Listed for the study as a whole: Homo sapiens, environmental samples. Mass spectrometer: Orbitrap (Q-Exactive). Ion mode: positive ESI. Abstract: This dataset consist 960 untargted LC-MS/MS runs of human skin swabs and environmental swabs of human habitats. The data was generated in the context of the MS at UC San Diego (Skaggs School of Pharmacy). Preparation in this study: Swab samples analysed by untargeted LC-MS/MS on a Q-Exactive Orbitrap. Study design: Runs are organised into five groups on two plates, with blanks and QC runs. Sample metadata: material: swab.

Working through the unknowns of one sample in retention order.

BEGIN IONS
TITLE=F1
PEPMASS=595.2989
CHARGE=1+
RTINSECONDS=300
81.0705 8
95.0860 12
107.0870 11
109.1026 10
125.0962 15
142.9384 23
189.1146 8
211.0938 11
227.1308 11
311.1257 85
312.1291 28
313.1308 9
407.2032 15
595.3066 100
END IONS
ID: By mass alone: 125.0962 C8H13O+, 95.0860 C7H11+, 81.0705 C6H9+. Formula: undetermined. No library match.

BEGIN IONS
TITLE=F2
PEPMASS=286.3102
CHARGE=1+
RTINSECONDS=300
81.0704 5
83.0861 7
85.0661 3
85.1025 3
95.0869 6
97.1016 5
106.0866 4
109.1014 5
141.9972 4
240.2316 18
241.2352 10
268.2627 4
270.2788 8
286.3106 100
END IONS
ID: Ion formula C18H40NO+; adduct and structure open. A better scan would help confirm this.

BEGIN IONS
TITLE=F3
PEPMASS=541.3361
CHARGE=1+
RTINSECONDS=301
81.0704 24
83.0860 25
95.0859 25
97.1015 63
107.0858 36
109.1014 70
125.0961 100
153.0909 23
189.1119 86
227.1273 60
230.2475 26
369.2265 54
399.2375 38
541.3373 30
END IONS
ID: Candidate ion formulas, none certain: C29H49O9+ 0.78. Assuming C29H49O9+: assigned ions: 399.2375 C21H35O7+, 369.2265 C20H33O6+, 227.1273 C12H19O4+, 189.1119 C9H17O4+, 153.0909 C9H13O2+, 125.0961 C8H13O+, 109.1014 C8H13+, 107.0858 C8H11+, 97.1015 C7H13+, 95.0859 C7H11+, 83.0860 C6H11+, 81.0704 C6H9+. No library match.

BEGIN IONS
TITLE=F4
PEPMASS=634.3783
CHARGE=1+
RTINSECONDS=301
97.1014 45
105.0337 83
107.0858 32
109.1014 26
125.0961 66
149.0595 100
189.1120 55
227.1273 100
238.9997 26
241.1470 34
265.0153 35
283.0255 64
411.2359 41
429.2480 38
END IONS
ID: Ion formula probably C31H56NO12+. A better scan would help confirm this.
Annotated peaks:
97.1014: C7H13+
105.0337: C7H5O+
107.0858: C8H11+
109.1014: C8H13+
125.0961: C8H13O+
149.0595: C9H9O2+
189.1120: C9H17O4+
227.1273: C12H19O4+
241.1470: C16H19NO+•
411.2359: C22H35O7+
429.2480: C22H37O8+

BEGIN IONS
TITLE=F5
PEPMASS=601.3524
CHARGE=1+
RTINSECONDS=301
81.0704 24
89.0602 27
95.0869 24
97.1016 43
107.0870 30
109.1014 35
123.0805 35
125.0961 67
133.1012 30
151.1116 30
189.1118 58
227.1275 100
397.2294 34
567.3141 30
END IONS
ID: Ion formula probably C38H49O6+. This ion alone may not settle the call.
Annotated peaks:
81.0704: C6H9+
97.1016: C7H13+
109.1014: C8H13+
123.0805: C8H11O+
125.0961: C8H13O+
133.1012: C10H13+
151.1116: C10H15O+
189.1118: C9H17O4+
227.1275: C12H19O4+

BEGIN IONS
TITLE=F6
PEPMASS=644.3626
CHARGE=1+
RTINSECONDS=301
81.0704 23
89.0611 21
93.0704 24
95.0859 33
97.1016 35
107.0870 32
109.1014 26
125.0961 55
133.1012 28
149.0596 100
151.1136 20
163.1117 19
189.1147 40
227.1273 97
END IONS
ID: Ion formula probably C32H54NO12+.
Annotated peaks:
81.0704: C6H9+
93.0704: C7H9+
95.0859: C7H11+
97.1016: C7H13+
109.1014: C8H13+
125.0961: C8H13O+
133.1012: C10H13+
149.0596: C9H9O2+
163.1117: C11H15O+
189.1147: C12H15NO+•
227.1273: C12H19O4+

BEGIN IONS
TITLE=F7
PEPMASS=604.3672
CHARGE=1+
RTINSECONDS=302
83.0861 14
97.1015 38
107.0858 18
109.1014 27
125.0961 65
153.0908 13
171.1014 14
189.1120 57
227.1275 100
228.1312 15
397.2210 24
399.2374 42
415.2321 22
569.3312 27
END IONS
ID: Ion formula probably C30H54NO11+.
Annotated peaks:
83.0861: C6H11+
97.1015: C7H13+
107.0858: C8H11+
109.1014: C8H13+
125.0961: C8H13O+
153.0908: C9H13O2+
171.1014: C9H15O3+
189.1120: C9H17O4+
227.1275: C12H19O4+
397.2210: C21H33O7+
399.2374: C21H35O7+
415.2321: C21H35O8+
569.3312: C30H49O10+

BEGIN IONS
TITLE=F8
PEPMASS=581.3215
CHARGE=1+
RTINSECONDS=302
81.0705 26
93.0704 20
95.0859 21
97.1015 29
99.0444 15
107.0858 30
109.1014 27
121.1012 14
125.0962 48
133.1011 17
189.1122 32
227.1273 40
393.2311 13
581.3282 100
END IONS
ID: By mass alone: 133.1011 C10H13+, 125.0962 C8H13O+, 121.1012 C9H13+, 109.1014 C8H13+, 107.0858 C8H11+, 99.0444 C5H7O2+, 97.1015 C7H13+, 95.0859 C7H11+, 93.0704 C7H9+, 81.0705 C6H9+. Candidate ion formulas, none certain: C33H45N2O7+ 0.31. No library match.

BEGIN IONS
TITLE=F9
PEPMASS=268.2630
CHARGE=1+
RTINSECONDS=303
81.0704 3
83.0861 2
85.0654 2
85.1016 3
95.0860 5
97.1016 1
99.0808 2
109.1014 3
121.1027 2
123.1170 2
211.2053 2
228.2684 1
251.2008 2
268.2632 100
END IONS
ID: Ion formula probably C17H34NO+. This spectrum alone may not be enough to confirm it.
Possible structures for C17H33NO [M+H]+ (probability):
N-[(E)-pentadec-2-enyl]acetamide, CCCCCCCCCCCCC=CCNC(C)=O, p=0.20
none of these, p=0.80
Annotated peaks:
81.0704: C6H9+
83.0861: C6H11+
85.0654: C5H9O+
85.1016: C6H13+
95.0860: C7H11+
97.1016: C7H13+
99.0808: C6H11O+
109.1014: C8H13+
123.1170: C9H15+
211.2053: C14H27O+
268.2632: precursor

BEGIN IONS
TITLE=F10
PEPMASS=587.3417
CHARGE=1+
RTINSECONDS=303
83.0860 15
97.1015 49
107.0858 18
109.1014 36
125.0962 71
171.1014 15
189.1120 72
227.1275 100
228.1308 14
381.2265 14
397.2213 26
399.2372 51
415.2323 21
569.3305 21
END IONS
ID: Ion formula probably C30H51O11+.
Annotated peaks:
83.0860: C6H11+
97.1015: C7H13+
107.0858: C8H11+
109.1014: C8H13+
125.0962: C8H13O+
171.1014: C9H15O3+
189.1120: C9H17O4+
227.1275: C12H19O4+
381.2265: C21H33O6+
397.2213: C21H33O7+
399.2372: C21H35O7+
415.2323: C21H35O8+
569.3305: C30H49O10+

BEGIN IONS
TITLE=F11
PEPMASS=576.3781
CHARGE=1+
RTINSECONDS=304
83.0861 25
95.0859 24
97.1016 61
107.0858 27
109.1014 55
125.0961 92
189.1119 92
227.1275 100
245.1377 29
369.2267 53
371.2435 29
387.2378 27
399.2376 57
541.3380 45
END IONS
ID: By mass alone: 125.0961 C8H13O+, 109.1014 C8H13+, 107.0858 C8H11+, 97.1016 C7H13+, 95.0859 C7H11+, 83.0861 C6H11+. Formula: undetermined. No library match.

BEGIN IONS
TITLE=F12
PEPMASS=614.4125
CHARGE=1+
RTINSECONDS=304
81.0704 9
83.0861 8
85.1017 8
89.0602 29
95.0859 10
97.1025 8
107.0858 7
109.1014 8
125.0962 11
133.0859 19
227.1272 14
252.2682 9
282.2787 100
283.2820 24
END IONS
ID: By mass alone: 133.0859 C6H13O3+, 125.0962 C8H13O+, 109.1014 C8H13+, 107.0858 C8H11+, 95.0859 C7H11+, 89.0602 C4H9O2+, 85.1017 C6H13+, 83.0861 C6H11+, 81.0704 C6H9+. Commonly read as 133.0859 (polyethylene glycol unit), 89.0602 (polyethylene glycol unit), though other structures fit. Formula: undetermined. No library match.

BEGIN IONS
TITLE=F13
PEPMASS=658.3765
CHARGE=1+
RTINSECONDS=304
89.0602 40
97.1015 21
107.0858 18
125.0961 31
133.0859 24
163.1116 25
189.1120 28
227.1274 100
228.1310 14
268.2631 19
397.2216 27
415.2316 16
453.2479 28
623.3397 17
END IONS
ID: Neutral losses: H2O + NH3 to 623.3397. By mass alone: 133.0859 C6H13O3+, 125.0961 C8H13O+, 107.0858 C8H11+, 97.1015 C7H13+, 89.0602 C4H9O2+. Commonly read as 133.0859 (polyethylene glycol unit), 89.0602 (polyethylene glycol unit), though other structures fit. Formula: undetermined. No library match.

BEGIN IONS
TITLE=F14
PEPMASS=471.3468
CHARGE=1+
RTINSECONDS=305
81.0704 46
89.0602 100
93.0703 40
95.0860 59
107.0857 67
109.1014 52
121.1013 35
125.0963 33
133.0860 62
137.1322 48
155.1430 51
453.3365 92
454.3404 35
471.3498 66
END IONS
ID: Likely formula C30H46O4 ([M+H]+, ion C30H47O4+).
Annotated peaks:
81.0704: C6H9+
93.0703: C7H9+
95.0860: C7H11+
107.0857: C8H11+
109.1014: C8H13+
121.1013: C9H13+
125.0963: C8H13O+
137.1322: C10H17+
155.1430: C10H19O+
453.3365: C30H45O3+
471.3498: precursor

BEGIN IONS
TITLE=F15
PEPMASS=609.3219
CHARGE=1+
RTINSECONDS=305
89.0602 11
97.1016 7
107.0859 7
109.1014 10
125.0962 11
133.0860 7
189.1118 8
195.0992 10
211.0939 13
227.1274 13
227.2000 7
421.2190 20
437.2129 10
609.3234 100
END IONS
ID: Ion formula probably C30H50NaO11+.
Annotated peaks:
89.0602: C4H9O2+
97.1016: C7H13+
107.0859: C8H11+
109.1014: C8H13+
125.0962: C8H13O+
133.0860: C6H13O3+
189.1118: C9H17O4+
195.0992: C9H16NaO3+
211.0939: C9H16NaO4+
227.1274: C12H19O4+
227.2000: C14H27O2+
421.2190: C21H34NaO7+
437.2129: C21H34NaO8+
609.3234: precursor
